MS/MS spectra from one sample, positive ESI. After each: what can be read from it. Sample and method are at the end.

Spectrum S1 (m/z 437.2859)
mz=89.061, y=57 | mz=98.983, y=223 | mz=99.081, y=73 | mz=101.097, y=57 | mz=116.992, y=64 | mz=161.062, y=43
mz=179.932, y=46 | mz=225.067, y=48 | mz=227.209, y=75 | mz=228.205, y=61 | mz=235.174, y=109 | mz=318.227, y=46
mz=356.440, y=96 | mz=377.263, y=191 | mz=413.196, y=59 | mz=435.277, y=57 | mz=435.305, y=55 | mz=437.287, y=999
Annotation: The ion is C23H42NaO6+. This scan alone may not settle the call. tR 436 s.

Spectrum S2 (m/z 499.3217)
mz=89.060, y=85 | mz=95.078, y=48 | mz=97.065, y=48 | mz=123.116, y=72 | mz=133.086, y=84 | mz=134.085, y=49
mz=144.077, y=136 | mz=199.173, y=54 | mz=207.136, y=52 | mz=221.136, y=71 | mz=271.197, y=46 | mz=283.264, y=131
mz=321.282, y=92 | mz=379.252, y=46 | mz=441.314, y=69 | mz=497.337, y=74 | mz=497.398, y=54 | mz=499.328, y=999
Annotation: Low-mass fragments fit 123.116 C9H15+, 97.065 C6H9O+, 89.060 C4H9O2+. tR 446 s.

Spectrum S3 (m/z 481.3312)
mz=85.101, y=107, id=C6H13+ | mz=89.060, y=181 | mz=97.101, y=43, id=C7H13+ | mz=133.086, y=131 | mz=134.086, y=42 | mz=146.096, y=45
mz=155.098, y=73 | mz=171.136, y=49 | mz=177.109, y=106 | mz=178.117, y=39 | mz=239.233, y=73 | mz=257.111, y=53
mz=283.261, y=999, id=C18H35O2+ | mz=361.274, y=50, id=C23H37O3+ | mz=362.720, y=53 | mz=478.079, y=47 | mz=478.313, y=46 | mz=479.335, y=170
Annotation: Tentative composition C29H46NaO4+. Another ion of the same compound would help confirm this. (p = 0.52). tR 440 s.

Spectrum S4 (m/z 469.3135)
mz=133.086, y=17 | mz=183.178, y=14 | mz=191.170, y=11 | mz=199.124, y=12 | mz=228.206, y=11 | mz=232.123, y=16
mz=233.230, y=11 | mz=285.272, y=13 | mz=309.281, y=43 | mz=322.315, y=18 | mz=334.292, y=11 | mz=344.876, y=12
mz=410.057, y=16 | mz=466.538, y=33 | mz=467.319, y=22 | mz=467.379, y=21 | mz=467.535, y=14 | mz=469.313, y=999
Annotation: Tentative composition C24H46NaO7+. Another ion of the same compound would help confirm this. tR 449 s.

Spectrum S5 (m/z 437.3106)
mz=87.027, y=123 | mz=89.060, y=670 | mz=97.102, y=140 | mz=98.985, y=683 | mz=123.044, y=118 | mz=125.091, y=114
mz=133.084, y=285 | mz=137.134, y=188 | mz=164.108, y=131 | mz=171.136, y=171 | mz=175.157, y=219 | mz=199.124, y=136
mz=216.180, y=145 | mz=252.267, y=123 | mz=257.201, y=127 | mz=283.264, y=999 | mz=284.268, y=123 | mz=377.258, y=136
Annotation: Tentative composition C22H45O8+. tR 444 s.

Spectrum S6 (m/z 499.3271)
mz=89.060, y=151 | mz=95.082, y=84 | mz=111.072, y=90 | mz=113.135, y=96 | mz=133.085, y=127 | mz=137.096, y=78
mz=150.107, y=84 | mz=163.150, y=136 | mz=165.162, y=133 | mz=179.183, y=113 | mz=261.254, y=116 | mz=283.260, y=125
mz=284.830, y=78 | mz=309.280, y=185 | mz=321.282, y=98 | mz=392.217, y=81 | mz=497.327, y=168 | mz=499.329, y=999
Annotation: Tentative composition C28H43N4O4+. This spectrum alone may not be enough to confirm it. tR 447 s.

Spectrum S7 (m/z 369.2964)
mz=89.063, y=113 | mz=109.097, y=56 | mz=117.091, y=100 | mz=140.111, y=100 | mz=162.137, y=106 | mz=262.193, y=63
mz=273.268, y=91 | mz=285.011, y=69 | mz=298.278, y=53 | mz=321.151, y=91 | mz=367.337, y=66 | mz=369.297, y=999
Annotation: The ion is C20H42NaO4+. Another ion of the same compound would help confirm this. tR 441 s.

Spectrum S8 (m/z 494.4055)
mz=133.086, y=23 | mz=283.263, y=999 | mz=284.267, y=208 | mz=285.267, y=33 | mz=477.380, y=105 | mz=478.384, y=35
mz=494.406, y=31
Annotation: The ion is C26H56NO7+. Some main peaks are unassigned, so the spectrum may be mixed. tR 455 s.

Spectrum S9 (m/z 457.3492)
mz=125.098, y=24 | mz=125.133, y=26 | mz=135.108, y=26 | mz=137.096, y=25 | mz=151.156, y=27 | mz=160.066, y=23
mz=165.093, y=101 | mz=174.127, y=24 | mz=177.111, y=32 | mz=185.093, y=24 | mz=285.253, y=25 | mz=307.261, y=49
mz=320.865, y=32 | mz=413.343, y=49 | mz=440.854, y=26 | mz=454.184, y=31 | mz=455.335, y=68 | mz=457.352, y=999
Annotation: Tentative composition C26H49O6+. This scan alone may not settle the call. tR 437 s.

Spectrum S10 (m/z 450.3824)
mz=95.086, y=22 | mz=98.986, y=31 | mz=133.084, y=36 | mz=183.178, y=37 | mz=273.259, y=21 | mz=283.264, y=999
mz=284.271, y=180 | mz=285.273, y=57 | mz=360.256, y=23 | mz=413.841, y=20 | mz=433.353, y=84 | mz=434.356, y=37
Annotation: The ion is C24H52NO6+. Some main peaks are unassigned, so the spectrum may be mixed. tR 459 s.

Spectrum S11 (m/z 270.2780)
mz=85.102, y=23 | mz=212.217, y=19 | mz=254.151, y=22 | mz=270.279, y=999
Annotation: Tentative composition C17H36NO+. tR 459 s.

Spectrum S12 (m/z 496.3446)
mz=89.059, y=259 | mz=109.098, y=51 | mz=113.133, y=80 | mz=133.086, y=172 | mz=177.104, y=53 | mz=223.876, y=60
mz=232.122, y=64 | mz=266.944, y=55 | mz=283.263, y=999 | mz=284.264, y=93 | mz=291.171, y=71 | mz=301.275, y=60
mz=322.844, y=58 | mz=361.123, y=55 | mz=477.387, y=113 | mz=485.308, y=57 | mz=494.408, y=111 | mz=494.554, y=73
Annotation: Low-mass fragments fit 113.133 C8H17+, 89.059 C4H9O2+. tR 461 s.

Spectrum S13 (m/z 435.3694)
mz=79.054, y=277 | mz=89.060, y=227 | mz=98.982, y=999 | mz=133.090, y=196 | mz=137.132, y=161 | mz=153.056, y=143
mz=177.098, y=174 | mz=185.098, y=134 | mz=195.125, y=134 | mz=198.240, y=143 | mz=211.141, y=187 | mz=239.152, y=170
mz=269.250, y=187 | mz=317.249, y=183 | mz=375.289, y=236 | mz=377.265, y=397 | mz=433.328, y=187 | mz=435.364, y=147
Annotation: The ion is C24H51O6+. This scan alone may not settle the call. Some main peaks are unassigned, so the spectrum may be mixed. tR 438 s.

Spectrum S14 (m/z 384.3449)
mz=83.085, y=141, id=C6H11+ | mz=85.100, y=216, id=C6H13+ | mz=109.098, y=106 | mz=129.089, y=110 | mz=132.100, y=258 | mz=144.957, y=103
mz=149.127, y=100 | mz=167.171, y=100 | mz=221.217, y=76 | mz=223.198, y=127 | mz=282.289, y=165 | mz=309.221, y=72
mz=321.308, y=230 | mz=323.164, y=100 | mz=338.342, y=999, id=C22H44NO+ | mz=339.346, y=141 | mz=340.345, y=82 | mz=343.348, y=103
Annotation: The ion is C23H46NO3+. This scan alone may not settle the call. (p = 0.93). tR 463 s.

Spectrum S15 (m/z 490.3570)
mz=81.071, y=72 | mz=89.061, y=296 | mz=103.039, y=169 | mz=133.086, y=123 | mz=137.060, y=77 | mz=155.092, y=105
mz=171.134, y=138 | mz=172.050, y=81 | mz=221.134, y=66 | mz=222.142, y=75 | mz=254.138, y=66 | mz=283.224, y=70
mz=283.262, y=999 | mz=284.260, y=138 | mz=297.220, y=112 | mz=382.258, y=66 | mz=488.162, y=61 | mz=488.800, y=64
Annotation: Low-mass fragments fit 103.039 C4H7O3+, 89.061 C4H9O2+, 81.071 C6H9+. tR 440 s.

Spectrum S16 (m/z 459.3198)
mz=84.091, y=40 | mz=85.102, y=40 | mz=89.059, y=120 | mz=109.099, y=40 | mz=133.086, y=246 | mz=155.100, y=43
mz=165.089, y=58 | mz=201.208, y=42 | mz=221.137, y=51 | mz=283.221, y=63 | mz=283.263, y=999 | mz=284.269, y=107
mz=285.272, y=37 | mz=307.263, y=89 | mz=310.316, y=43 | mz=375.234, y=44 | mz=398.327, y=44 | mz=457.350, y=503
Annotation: Low-mass fragments fit 89.059 C4H9O2+. tR 443 s.

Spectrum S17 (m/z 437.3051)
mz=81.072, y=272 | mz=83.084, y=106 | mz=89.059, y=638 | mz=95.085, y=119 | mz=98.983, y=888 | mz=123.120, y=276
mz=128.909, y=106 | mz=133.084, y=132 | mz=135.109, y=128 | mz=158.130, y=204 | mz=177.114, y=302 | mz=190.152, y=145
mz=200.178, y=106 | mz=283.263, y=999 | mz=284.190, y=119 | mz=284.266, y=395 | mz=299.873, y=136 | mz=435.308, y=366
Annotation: Tentative composition C29H41O3+. tR 444 s.

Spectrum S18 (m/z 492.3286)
mz=107.013, y=47 | mz=111.117, y=48, id=C8H15+ | mz=124.078, y=98 | mz=166.088, y=42 | mz=171.139, y=86, id=C10H19O2+ | mz=177.108, y=115
mz=191.105, y=50 | mz=239.240, y=62 | mz=243.156, y=50 | mz=257.230, y=44 | mz=283.262, y=999, id=C18H35O2+ | mz=284.269, y=219
mz=361.333, y=47 | mz=454.745, y=50 | mz=457.326, y=42 | mz=465.391, y=45 | mz=480.945, y=41 | mz=490.409, y=77
Annotation: Tentative composition C28H46NO6+. This scan alone may not settle the call. (p = 0.71). tR 442 s.

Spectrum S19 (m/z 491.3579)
mz=89.061, y=28 | mz=121.097, y=27 | mz=133.083, y=46 | mz=177.115, y=34 | mz=199.104, y=31 | mz=255.234, y=49
mz=283.166, y=30 | mz=283.263, y=999, id=C18H35O2+ | mz=284.269, y=233 | mz=285.257, y=47 | mz=309.281, y=108 | mz=419.347, y=25
Annotation: [M+H]+ of C26H50O8; a weak lead is CCCCCCCCCCCCCCCC(=O)OCCOCCOCCOCCOCC(=O)O or something close to it. This scan alone may not settle the call. (p = 0.67). tR 450 s.
Structure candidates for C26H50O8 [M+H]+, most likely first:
  CCCCCCCCCCCCCCCC(=O)OCCOCCOCCOCCOCC(=O)O: 67%
  other: 33%

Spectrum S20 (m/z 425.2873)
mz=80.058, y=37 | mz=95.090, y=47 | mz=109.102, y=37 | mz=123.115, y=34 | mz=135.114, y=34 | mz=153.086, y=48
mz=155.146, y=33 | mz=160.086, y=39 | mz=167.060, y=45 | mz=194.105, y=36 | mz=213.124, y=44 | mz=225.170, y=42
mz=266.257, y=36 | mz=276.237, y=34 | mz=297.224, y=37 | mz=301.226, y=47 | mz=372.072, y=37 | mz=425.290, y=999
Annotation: Tentative composition C22H42NaO6+. tR 451 s.

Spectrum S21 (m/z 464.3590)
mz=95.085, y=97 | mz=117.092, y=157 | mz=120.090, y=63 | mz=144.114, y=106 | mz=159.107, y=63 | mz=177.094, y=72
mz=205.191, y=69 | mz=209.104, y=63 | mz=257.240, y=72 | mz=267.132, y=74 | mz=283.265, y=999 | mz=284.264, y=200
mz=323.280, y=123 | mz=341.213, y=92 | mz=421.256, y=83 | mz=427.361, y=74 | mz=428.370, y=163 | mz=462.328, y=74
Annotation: Tentative composition C24H50NO7+. This scan alone may not settle the call. tR 452 s.

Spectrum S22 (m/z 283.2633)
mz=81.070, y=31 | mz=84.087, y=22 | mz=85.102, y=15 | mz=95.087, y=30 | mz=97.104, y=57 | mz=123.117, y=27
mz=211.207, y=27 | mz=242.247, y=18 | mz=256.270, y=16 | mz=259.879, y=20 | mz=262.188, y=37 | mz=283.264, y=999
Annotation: Ion C18H35O2+, likely [M+H]+ of C18H34O2; structure open. tR 451 s.

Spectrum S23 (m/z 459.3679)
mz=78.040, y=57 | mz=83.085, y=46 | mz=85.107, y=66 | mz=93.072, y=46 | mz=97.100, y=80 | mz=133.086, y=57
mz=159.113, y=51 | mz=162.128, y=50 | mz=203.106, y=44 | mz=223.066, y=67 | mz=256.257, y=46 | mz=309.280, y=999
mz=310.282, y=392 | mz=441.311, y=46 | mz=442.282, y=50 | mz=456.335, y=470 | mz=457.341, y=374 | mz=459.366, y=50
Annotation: Ion C26H51O6+, likely [M+H]+ of C26H50O6; structure open. Some main peaks are unassigned, so the spectrum may be mixed. tR 461 s.

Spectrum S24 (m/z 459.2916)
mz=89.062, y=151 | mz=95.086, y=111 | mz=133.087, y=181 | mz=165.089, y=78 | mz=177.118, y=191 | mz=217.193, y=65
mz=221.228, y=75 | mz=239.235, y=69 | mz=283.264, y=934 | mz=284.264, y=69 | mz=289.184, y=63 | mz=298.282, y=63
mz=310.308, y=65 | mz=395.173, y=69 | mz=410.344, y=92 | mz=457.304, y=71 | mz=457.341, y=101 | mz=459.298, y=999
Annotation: Low-mass fragments fit 95.086 C7H11+. tR 445 s.

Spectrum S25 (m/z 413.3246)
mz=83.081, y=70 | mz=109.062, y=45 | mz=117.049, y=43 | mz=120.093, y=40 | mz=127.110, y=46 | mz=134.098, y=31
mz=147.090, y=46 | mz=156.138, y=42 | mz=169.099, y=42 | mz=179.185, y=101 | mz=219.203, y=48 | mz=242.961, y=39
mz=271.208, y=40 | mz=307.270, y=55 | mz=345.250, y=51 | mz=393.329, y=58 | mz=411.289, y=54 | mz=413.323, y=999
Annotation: Tentative composition C24H45O5+. This scan alone may not settle the call. tR 439 s.

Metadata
Organism or sample type: Homo sapiens
Acquired on: maXis impact HD
Method: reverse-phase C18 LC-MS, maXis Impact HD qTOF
Material: stool (fecal swab)
Extract: 90% ethanol-water
Project: American Gut Phase 1 - Metabolomics
Repository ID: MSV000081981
